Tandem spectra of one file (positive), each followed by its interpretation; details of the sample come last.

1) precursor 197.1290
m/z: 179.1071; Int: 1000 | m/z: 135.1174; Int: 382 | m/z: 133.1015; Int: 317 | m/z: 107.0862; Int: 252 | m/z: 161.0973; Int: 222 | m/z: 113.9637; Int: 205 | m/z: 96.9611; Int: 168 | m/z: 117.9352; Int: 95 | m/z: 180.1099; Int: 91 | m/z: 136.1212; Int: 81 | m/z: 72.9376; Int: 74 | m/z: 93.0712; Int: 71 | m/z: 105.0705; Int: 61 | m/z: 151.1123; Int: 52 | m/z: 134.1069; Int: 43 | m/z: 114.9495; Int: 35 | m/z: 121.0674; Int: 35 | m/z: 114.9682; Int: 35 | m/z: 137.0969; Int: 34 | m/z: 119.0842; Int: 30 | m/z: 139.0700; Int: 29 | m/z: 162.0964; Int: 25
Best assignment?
Ion formula probably C10H17N2O2+. Retention time: 3.3 min.

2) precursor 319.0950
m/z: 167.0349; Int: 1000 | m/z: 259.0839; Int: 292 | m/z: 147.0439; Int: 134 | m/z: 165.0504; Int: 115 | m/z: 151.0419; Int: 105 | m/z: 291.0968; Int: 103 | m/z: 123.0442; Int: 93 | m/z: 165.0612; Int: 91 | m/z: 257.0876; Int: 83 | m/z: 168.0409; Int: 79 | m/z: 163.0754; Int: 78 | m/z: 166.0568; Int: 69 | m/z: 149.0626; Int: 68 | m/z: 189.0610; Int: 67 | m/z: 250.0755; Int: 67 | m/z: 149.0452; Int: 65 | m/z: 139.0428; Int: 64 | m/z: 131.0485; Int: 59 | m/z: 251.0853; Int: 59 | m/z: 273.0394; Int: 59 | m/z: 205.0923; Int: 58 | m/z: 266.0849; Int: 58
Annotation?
Ion formula probably C20H15O4+. A better scan would help confirm this. Confidence 0.79. Retention time: 3.6 min.
Assigned peaks: 123.0442 C7H7O2+ (C13H8O2 lost) | 131.0485 C9H7O+ (C11H8O3 lost) | 147.0439 C9H7O2+ (C11H8O2 lost) | 167.0349 C8H7O4+ (C12H8 lost)

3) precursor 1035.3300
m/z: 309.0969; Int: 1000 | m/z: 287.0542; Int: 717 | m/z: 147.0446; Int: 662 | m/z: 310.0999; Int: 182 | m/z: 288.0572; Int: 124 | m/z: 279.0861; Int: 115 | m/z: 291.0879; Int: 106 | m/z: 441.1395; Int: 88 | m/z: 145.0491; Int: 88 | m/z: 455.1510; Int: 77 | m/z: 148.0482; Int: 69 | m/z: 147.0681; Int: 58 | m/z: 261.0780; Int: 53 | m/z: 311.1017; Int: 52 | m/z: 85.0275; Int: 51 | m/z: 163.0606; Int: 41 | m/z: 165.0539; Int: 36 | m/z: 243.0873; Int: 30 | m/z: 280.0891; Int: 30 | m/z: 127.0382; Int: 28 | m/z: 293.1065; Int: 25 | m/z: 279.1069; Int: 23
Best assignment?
Ion formula probably C48H59O25+. Confidence 0.65. Retention time: 3.7 min.
Assigned peaks: 85.0275 C4H5O2+ | 145.0491 C6H9O4+ | 147.0446 C9H7O2+ | 163.0606 C6H11O5+ | 261.0780 C14H13O5+ | 279.0861 C14H15O6+ | 287.0542 C15H11O6+ | 291.0879 C15H15O6+ | 309.0969 C15H17O7+ | 441.1395 C20H25O11+

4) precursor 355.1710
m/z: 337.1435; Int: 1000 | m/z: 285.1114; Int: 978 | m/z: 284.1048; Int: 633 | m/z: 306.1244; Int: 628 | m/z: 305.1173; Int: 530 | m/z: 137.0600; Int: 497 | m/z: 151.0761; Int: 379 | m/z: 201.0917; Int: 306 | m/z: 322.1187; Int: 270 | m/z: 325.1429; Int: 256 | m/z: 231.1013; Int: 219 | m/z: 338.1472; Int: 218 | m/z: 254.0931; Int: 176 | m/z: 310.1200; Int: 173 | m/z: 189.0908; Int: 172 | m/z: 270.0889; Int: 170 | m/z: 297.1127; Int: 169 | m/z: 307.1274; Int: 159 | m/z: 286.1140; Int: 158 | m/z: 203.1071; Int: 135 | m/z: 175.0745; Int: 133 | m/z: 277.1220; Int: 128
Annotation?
Likely calcium adduct ion: CaC16H31N2O2S+. Confidence 0.62. Retention time: 3.8 min.

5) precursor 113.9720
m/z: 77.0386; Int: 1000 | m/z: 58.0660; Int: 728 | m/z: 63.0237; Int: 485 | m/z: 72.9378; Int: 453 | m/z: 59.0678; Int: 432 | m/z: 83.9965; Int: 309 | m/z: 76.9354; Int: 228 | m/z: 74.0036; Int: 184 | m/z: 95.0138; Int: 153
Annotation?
Reads as inorganic or metal-containing ion. A better scan would help confirm this. Confidence 0.78. Retention time: 4.3 min.

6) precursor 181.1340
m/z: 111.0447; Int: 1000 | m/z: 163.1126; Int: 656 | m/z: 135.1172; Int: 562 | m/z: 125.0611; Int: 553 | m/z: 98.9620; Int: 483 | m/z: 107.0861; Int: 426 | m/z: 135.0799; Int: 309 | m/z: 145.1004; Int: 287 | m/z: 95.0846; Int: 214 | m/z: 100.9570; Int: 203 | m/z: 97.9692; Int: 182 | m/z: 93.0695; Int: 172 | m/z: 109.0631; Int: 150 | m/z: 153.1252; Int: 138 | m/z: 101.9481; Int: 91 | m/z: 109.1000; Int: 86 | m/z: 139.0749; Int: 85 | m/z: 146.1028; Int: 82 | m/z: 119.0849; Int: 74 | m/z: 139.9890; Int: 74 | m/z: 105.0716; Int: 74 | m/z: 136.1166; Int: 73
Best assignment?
Ion formula probably C10H17N2O+. This ion alone may not settle the call. Much of the strong signal is not assigned to this ion. Retention time: 5.3 min.

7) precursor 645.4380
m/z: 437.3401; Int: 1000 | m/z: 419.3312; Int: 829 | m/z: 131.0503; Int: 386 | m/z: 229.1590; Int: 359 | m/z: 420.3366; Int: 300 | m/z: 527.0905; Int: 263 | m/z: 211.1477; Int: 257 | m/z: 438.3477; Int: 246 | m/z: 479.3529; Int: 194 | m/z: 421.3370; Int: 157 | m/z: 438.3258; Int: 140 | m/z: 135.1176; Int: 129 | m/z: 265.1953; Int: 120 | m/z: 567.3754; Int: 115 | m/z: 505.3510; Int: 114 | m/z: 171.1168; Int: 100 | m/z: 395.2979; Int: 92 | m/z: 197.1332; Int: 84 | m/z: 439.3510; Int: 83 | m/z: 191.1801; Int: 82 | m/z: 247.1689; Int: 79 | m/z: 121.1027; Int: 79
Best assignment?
Ion formula probably C38H61O8+. Confidence 0.54. Retention time: 6.2 min.
Assigned peaks: 121.1027 C9H13+ | 131.0503 C9H7O+ | 135.1176 C10H15+ | 171.1168 C13H15+ | 191.1801 C14H23+ | 197.1332 C15H17+ | 211.1477 C16H19+ | 229.1590 C16H21O+ | 247.1689 C16H23O2+ | 265.1953 C20H25+ | 419.3312 C30H43O+ | 437.3401 C30H45O2+ | 479.3529 C32H47O3+ (C6H14O5 lost) | 505.3510 C30H49O6+ (C8H12O2 lost)

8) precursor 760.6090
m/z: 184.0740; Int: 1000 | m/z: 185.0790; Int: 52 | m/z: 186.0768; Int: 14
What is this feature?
Ion formula probably C43H85NO7P+. Retention time: 7.7 min.

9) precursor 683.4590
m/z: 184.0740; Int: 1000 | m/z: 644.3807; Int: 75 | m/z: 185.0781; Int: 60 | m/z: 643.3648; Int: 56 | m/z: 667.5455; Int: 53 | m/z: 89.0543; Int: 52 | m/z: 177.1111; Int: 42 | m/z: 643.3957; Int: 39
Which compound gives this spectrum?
Reads as siloxane background ion. A better scan would help confirm this. Confidence 0.93. Retention time: 8.4 min.

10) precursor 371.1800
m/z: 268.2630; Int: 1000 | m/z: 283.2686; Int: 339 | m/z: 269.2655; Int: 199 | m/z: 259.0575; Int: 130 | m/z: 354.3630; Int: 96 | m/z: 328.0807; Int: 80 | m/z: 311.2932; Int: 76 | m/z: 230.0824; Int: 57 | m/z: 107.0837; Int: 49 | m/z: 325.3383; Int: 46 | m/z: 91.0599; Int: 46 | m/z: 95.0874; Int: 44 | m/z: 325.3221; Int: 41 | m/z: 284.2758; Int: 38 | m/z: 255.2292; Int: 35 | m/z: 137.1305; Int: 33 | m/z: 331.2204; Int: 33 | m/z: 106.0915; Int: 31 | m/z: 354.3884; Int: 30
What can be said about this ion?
Reads as siloxane background ion. A better scan would help confirm this. Confidence 0.93. Retention time: 8.5 min.

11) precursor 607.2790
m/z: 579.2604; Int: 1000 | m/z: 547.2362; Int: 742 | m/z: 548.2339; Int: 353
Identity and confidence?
Reads as siloxane background ion. A better scan would help confirm this. Confidence 0.93. Retention time: 9.0 min.

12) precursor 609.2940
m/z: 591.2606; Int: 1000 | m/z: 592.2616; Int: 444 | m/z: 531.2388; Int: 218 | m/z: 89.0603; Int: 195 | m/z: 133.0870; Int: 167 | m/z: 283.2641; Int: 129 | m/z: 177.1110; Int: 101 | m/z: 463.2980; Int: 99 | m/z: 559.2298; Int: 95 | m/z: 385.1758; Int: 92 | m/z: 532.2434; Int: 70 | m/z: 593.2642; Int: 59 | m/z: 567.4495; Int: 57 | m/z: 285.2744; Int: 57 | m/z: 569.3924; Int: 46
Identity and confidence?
Reads as siloxane background ion. A better scan would help confirm this. Confidence 0.86. Retention time: 9.7 min.

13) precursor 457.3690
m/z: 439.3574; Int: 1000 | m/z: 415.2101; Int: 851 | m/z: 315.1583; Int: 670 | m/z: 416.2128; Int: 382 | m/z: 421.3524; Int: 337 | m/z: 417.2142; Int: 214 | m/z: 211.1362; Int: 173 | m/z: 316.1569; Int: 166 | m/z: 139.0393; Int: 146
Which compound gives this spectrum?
Ion formula probably C30H49O3+. A better scan would help confirm this. Retention time: 9.8 min.

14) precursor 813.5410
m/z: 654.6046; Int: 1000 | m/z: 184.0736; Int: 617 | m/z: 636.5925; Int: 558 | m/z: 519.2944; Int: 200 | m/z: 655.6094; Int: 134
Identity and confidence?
Reads as siloxane background ion. A better scan would help confirm this. Confidence 0.93. Retention time: 10.1 min.

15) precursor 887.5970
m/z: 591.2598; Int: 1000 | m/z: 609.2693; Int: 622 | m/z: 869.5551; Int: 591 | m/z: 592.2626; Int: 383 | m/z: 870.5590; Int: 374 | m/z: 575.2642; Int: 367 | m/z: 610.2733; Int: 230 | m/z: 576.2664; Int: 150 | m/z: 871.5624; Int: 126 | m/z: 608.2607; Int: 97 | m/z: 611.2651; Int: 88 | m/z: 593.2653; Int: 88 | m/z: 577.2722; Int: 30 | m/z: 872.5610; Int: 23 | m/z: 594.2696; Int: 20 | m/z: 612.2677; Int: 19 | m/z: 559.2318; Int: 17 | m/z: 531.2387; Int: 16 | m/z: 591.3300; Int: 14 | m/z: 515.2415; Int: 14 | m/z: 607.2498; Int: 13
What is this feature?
Reads as siloxane background ion. A better scan would help confirm this. Confidence 0.93. Retention time: 10.9 min.

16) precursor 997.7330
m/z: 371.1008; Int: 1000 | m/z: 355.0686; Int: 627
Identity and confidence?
Reads as siloxane background ion. A better scan would help confirm this. Confidence 0.93. Retention time: 11.4 min.

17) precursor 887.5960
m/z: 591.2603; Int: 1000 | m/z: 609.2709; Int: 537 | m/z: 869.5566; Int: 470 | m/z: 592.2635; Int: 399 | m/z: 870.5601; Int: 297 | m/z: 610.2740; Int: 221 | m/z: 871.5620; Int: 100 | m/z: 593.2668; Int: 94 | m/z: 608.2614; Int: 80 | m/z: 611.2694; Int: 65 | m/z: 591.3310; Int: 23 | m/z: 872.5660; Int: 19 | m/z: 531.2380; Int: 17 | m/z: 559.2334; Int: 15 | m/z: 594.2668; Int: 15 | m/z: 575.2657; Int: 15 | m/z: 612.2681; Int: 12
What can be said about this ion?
Reads as siloxane background ion. A better scan would help confirm this. Confidence 0.93. Retention time: 11.5 min.

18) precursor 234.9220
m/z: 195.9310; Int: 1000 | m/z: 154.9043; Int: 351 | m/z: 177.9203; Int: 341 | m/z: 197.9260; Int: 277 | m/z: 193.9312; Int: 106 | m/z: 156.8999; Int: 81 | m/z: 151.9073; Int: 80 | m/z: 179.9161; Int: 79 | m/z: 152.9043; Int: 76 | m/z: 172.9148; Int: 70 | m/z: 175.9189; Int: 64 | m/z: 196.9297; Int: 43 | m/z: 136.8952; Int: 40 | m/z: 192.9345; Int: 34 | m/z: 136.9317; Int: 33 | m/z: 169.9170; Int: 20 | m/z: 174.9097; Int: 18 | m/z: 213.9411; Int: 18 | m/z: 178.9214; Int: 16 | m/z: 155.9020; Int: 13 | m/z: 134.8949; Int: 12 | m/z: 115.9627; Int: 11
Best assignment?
Reads as inorganic or metal-containing ion. Confidence 0.80. Retention time: 11.6 min.

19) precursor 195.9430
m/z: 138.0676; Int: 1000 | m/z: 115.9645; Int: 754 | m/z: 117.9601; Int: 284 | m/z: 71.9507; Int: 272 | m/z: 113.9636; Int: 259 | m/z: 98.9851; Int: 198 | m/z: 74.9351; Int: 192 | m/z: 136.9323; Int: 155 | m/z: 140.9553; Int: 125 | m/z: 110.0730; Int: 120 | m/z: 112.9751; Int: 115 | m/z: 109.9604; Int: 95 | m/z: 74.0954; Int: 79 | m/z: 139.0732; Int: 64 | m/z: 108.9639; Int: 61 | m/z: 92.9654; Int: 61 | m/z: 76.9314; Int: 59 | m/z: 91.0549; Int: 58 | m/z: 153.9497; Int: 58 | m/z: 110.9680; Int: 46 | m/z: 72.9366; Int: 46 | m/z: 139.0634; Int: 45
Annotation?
Reads as inorganic or metal-containing ion. Confidence 0.80. Retention time: 11.6 min.

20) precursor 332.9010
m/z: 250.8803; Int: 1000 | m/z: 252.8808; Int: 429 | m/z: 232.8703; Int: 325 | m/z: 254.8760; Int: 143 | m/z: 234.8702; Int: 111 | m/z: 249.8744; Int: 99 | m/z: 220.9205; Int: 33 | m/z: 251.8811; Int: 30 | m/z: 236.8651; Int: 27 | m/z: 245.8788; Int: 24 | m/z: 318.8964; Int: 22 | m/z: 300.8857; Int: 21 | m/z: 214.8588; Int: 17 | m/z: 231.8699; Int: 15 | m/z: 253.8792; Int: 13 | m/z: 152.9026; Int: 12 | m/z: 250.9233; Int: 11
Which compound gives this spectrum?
Reads as inorganic or metal-containing ion. Confidence 0.80. Retention time: 11.7 min.

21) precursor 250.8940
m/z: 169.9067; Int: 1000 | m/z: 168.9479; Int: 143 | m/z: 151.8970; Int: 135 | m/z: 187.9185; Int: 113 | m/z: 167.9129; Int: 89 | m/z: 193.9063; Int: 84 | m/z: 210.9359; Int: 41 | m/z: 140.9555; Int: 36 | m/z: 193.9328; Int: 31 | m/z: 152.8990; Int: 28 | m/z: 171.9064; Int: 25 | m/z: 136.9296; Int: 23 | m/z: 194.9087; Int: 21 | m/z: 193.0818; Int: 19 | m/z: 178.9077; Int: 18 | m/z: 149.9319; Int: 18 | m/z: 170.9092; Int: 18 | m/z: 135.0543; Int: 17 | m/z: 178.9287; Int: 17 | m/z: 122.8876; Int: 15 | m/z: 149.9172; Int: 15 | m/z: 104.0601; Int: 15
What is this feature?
Reads as inorganic or metal-containing ion. Confidence 0.80. Retention time: 11.7 min.

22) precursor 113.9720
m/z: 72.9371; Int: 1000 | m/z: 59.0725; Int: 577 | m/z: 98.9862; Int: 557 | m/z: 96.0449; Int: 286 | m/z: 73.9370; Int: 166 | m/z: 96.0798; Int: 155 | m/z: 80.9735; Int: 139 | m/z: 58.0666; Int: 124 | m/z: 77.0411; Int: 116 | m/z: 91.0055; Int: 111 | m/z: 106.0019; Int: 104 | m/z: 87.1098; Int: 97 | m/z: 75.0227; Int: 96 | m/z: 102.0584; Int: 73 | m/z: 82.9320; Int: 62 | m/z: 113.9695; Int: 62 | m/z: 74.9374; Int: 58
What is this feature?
Reads as inorganic or metal-containing ion. Confidence 0.80. Retention time: 11.9 min.

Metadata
Sample origin: Camellia sinensis
Sample: material: green tea
Data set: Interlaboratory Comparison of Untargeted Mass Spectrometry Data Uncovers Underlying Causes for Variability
Keywords: natural products, green tea, comparison
Accession: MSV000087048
